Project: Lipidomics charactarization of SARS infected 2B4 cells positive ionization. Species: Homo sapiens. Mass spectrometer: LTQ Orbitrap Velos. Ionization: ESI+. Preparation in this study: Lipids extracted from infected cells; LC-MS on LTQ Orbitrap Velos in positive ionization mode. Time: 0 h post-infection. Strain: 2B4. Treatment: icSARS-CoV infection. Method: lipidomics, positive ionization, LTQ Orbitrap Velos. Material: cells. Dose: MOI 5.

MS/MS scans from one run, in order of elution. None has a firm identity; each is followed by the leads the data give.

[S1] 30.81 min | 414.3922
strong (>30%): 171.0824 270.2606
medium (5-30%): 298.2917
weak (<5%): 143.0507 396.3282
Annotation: Best ion formula, uncertain: C25H52NO3+. A better scan would help confirm this. Some main peaks are unassigned, so the spectrum may be mixed.

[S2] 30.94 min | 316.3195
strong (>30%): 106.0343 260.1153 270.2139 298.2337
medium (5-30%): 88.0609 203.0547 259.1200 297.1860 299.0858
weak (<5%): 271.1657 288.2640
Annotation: Best ion formula, uncertain: C19H42NO2+. A better scan would help confirm this.

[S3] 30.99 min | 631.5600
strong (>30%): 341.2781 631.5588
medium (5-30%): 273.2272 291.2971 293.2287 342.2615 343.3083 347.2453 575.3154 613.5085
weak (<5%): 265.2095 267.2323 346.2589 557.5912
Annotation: Best ion formula, uncertain: C41H75O4+. A better scan would help confirm this. Some main peaks are unassigned, so the spectrum may be mixed.

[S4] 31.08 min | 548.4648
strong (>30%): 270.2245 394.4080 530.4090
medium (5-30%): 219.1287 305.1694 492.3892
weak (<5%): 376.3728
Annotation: Best ion formula, uncertain: C34H62NO4+. A better scan would help confirm this. Some main peaks are unassigned, so the spectrum may be mixed.

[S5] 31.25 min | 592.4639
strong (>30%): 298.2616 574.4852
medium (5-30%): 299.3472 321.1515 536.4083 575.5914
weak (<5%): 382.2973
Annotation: Best ion formula, uncertain: C32H67NO6P+. A better scan would help confirm this.

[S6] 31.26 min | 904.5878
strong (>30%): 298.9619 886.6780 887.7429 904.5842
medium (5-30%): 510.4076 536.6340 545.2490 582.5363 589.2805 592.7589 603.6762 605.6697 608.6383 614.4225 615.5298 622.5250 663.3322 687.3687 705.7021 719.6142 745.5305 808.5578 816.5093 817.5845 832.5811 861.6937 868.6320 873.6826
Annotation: Best ion formula, uncertain: C47H87NO13P+.

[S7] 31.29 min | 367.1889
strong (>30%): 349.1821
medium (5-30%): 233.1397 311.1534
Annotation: Composition C23H27O4+; not identified further. A better scan would help confirm this.

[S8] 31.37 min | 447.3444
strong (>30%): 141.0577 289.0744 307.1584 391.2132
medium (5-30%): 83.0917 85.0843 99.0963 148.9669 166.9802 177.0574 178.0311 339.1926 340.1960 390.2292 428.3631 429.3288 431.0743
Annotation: Best ion formula, uncertain: C28H47O4+. A better scan would help confirm this. Some main peaks are unassigned, so the spectrum may be mixed.

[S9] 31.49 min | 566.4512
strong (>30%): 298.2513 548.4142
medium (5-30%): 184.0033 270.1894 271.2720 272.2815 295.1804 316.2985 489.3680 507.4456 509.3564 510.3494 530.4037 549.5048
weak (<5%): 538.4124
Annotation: Composition C30H65NO6P+; not identified further. A better scan would help confirm this.

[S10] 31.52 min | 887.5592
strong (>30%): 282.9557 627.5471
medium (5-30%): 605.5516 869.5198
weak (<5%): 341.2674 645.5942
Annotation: A weak lead: PI 38:4, C47H83O13P, [M+H]+. A better scan would help confirm this. Estimated probability 0.68.
Peak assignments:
- 341.2674 = C20H37O4+

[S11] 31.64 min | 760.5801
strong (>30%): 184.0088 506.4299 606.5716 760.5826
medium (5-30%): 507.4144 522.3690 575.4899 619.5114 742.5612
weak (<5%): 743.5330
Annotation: Best ion formula, uncertain: C42H83NO8P+. Class: Glycerophospholipids. Estimated probability 0.90.
Peak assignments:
- 760.5826 = precursor
- 507.4144 = C28H60O5P+
- 506.4299 = C28H61NO4P+

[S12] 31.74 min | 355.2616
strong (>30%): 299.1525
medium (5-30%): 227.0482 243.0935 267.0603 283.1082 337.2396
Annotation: Best ion formula, uncertain: C24H35O2+. A better scan would help confirm this. Some main peaks are unassigned, so the spectrum may be mixed.

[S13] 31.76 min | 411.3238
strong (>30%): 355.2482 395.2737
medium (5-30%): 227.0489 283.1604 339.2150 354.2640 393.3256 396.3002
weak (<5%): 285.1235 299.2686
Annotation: Best ion formula, uncertain: C28H43O2+. A better scan would help confirm this. Some main peaks are unassigned, so the spectrum may be mixed.

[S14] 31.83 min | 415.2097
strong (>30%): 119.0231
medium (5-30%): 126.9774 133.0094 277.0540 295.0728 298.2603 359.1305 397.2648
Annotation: Best ion formula, uncertain: C24H31O6+. A better scan would help confirm this. Some main peaks are unassigned, so the spectrum may be mixed.

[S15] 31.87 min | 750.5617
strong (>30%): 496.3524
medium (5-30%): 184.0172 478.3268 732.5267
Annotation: A weak lead: PC 32:0;O, C40H80NO9P, [M+H]+. A better scan would help confirm this. Estimated probability 0.66.
Peak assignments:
- 478.3268 = C24H49NO6P+

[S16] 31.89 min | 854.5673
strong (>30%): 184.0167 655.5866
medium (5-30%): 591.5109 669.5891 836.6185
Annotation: Best ion formula, uncertain: C50H81NO8P+. A better scan would help confirm this.

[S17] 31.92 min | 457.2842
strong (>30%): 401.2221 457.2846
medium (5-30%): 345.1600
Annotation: Ion C28H42O3P+, likely [M+H]+ of C28H41O3P; structure open. Estimated probability 0.71.
Peak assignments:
- 457.2846 = precursor
- 401.2221 = C24H34O3P+ loss of C4H8
- 345.1600 = C20H26O3P+
Chance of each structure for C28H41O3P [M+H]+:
- CC(C)(C)c1cc(C(C)(C)C)c2op(O)oc3c(C(C)(C)C)cc(C(C)(C)C)cc3c2c1 0.27
- something else 0.73

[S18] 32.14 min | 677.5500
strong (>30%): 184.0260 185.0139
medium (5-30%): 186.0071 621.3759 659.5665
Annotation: Likely inorganic or metal-containing ion. A better scan would help confirm this. Estimated probability 0.70.

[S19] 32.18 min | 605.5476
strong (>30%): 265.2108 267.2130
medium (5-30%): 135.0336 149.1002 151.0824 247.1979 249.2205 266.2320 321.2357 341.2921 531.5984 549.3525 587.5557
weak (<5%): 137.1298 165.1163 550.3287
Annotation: Composition C39H73O4+; not identified further. A better scan would help confirm this.
